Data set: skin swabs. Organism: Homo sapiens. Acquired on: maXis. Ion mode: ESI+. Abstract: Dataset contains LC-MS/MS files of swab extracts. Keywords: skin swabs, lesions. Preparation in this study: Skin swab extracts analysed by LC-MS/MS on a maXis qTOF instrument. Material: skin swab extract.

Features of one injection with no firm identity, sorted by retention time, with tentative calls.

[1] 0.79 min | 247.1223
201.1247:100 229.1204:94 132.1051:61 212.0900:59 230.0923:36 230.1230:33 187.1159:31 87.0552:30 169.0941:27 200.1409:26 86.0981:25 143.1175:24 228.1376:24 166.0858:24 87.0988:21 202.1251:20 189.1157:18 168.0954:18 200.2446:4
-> Small ions: 87.0552 C3H7N2O+, 86.0981 C5H12N+. Often a marker: 86.0981 (leucine or isoleucine immonium); isomers are possible.

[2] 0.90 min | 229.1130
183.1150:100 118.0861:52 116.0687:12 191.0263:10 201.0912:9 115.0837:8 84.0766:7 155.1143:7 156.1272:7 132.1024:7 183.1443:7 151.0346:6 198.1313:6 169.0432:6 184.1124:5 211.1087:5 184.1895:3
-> Small ions: 118.0861 C5H12NO2+, 116.0687 C5H10NO2+.

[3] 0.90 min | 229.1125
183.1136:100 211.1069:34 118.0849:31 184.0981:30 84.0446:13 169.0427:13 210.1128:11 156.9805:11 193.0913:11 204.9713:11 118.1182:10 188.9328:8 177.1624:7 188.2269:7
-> Neutral losses: 2 H2O to 193.0913. Small ions: 118.0849 C5H12NO2+.

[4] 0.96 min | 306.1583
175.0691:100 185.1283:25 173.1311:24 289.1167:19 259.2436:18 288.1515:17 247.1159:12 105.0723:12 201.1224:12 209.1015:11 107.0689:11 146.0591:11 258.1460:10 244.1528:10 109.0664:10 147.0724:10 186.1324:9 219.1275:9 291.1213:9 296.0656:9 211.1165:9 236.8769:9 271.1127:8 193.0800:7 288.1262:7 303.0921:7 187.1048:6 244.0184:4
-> Small ions: 109.0664 C7H9O+, 107.0689 C4H11O3+. Formula candidates: C12H25N3O4P+ (60% of fragment height).

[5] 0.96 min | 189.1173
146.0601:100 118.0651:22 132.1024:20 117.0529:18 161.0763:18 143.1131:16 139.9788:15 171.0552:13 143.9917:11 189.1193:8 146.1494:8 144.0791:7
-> Neutral losses: CH2O2 to 143.1131.

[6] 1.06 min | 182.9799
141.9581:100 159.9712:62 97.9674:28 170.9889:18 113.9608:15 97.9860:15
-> Likely inorganic or metal-containing ion. Confidence 0.80.

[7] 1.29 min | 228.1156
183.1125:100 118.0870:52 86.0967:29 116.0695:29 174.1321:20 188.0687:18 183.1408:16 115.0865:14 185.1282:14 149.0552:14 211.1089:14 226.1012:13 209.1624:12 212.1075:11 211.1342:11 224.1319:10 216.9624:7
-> Small ions: 115.0865 C5H11N2O+, 86.0967 C5H12N+. Often a marker: 86.0967 (leucine or isoleucine immonium); isomers are possible.

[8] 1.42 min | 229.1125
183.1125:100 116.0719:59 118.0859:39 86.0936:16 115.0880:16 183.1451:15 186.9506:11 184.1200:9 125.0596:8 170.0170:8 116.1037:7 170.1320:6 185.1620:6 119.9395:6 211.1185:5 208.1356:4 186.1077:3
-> Small ions: 115.0880 C5H11N2O+.

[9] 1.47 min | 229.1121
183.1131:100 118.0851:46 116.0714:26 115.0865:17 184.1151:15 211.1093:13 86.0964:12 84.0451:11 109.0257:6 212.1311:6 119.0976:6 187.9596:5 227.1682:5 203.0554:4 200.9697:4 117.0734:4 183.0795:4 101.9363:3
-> Small ions: 118.0851 C5H12NO2+, 115.0865 C5H11N2O+, 86.0964 C5H12N+.

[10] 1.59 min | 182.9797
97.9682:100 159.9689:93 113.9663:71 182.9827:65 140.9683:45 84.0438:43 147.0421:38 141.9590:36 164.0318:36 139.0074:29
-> Likely inorganic or metal-containing ion. A better scan would help confirm this. Confidence 0.78.

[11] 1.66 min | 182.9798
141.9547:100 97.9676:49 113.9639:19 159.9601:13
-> Likely inorganic or metal-containing ion. A better scan would help confirm this. Confidence 0.78.

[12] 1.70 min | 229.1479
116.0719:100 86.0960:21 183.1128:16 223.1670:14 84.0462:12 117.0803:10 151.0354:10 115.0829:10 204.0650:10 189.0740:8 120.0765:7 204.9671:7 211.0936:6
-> Small ions: 86.0960 C5H12N+. Often a marker: 86.0960 (leucine or isoleucine immonium); isomers are possible.

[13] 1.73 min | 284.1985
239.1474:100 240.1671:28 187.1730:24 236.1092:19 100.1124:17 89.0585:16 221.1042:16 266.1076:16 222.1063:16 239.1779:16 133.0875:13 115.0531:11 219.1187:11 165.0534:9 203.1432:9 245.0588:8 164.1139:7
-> Neutral losses: CH3NO to 239.1779. Small ions: 100.1124 C6H14N+, 89.0585 C4H9O2+. Often a marker: 89.0585 (polyethylene glycol unit); isomers are possible.

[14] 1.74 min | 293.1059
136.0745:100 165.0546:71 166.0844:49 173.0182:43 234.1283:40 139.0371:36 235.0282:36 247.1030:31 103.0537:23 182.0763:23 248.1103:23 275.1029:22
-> Formula candidates: C13H17N4O2S+ (85% of fragment height).

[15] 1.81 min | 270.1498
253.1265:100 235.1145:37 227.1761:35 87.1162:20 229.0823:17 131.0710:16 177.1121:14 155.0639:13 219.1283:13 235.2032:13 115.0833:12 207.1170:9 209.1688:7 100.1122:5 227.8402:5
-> Neutral losses: H2O + NH3 to 235.1145. Small ions: 87.1162 C6H15+.

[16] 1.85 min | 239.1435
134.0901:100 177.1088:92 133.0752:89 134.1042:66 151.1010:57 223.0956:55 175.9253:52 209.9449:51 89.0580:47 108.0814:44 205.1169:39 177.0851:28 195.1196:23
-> Small ions: 89.0580 C4H9O2+. Often a marker: 89.0580 (polyethylene glycol unit); isomers are possible.

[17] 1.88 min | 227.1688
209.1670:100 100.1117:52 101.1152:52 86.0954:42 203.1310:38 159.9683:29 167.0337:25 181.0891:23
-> Unknown.

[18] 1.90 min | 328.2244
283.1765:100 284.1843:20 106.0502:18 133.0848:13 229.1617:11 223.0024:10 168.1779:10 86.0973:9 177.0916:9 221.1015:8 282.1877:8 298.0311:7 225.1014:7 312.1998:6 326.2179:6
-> Small ions: 86.0973 C5H12N+. Formula candidates: C16H30N3O4+ (57% of fragment height).

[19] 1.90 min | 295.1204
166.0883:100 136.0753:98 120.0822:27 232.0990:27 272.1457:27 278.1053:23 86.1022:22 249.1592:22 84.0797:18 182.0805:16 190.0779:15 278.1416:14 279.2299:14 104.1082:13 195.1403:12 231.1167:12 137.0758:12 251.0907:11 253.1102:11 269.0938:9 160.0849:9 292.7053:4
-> Neutral losses: C2H2O to 253.1102. Small ions: 104.1082 C5H14NO+, 84.0797 C5H10N+. Often a marker: 84.0797 (lysine or pipecolate immonium); isomers are possible.
